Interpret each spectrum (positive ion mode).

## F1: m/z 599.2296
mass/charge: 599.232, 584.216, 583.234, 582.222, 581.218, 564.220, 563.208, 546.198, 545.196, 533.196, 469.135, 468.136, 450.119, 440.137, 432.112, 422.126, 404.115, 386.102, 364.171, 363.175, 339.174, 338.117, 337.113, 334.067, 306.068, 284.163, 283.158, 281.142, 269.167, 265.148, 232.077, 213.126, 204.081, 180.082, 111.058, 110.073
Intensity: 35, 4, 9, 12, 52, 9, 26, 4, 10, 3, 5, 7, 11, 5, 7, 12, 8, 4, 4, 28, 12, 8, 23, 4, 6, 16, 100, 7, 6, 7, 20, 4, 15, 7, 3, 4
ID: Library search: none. Formula: undetermined. Losses from the precursor: H2O to 581.218, 2 H2O to 563.208, 3 H2O to 545.196. Elutes at 2.8 min.

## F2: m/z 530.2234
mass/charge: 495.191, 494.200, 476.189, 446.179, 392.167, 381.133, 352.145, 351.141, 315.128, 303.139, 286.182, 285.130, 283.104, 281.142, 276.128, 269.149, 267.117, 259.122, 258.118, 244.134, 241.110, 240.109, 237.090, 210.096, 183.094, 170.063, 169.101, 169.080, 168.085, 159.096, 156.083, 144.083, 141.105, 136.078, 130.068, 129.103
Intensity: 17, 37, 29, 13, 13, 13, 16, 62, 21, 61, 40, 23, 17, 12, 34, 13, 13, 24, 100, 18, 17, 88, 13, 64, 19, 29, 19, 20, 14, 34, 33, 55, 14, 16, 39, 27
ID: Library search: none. Formula: undetermined. Losses from the precursor: H2O + NH3 to 495.191, 2 H2O to 494.200, 3 H2O to 476.189. By mass alone: 141.105 C7H13N2O+. Elutes at 2.7 min.

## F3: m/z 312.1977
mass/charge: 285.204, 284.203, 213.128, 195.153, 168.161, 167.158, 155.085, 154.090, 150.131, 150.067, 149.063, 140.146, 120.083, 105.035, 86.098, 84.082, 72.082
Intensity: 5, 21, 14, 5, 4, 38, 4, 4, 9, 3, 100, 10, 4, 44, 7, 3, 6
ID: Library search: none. Formula: undetermined. Losses from the precursor: CO to 284.203. By mass alone: 86.098 C5H12N+, 72.082 C4H10N+. Elutes at 2.7 min.

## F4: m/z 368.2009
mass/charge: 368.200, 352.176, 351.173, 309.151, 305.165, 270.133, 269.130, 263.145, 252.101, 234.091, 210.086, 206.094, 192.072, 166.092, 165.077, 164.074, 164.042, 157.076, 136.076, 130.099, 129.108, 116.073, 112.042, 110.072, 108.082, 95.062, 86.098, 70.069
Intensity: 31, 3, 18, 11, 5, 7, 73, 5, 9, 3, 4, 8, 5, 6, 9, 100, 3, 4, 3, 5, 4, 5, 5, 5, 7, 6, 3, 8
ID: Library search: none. Formula: undetermined. Losses from the precursor: NH3 to 351.173. By mass alone: 112.042 C5H6NO2+, 108.082 C7H10N+, 95.062 C5H7N2+. Elutes at 2.7 min.

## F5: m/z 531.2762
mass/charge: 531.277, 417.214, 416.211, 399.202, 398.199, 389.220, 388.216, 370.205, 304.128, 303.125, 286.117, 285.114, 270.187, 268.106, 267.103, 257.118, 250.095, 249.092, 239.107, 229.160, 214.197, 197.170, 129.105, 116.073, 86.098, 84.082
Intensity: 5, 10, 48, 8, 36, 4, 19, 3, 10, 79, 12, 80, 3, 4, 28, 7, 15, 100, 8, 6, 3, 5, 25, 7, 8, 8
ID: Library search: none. Formula: undetermined. By mass alone: 129.105 C6H13N2O+, 116.073 C5H10NO2+, 86.098 C5H12N+, 84.082 C5H10N+. Elutes at 2.8 min.

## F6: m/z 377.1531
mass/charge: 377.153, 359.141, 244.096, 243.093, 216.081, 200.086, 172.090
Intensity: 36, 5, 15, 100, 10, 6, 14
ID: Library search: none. Candidate ion formulas, none certain: C19H25N2O4S+ (100% of fragment height). The first would be C19H24N2O4S as [M+H]+. If C19H25N2O4S+: fragment formulas: 359.141 C19H23N2O3S+, 243.093 C17H11N2+, 216.081 C16H10N+. Elutes at 2.8 min.

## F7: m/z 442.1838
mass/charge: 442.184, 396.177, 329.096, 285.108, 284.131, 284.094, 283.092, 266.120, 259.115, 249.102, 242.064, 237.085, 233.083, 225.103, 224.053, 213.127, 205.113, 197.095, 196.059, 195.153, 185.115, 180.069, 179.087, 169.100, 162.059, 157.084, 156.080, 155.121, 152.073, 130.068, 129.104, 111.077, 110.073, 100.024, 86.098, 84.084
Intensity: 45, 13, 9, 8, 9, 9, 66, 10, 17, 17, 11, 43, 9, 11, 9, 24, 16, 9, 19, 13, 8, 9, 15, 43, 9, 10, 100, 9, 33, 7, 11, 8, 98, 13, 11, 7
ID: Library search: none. Formula: undetermined. Losses from the precursor: CH2O2 to 396.177. By mass alone: 129.104 C6H13N2O+, 86.098 C5H12N+. Elutes at 2.8 min.

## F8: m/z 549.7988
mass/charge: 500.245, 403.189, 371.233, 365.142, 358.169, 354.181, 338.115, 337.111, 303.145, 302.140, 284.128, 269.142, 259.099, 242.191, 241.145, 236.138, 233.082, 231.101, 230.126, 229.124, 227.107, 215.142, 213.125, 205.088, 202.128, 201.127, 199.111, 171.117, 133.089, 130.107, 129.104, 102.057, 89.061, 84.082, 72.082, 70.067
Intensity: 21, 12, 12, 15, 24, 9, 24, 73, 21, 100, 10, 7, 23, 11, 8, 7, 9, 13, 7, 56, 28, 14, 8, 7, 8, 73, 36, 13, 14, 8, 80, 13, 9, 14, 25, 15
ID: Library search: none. Formula: undetermined. By mass alone: 129.104 C6H13N2O+, 89.061 C4H9O2+, 84.082 C5H10N+, 72.082 C4H10N+, 70.067 C4H8N+. Often a marker: 70.067 (proline immonium); isomers are possible. Elutes at 2.7 min.

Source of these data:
Organism: Homo sapiens
Mass spectrometer: maXis
Preparation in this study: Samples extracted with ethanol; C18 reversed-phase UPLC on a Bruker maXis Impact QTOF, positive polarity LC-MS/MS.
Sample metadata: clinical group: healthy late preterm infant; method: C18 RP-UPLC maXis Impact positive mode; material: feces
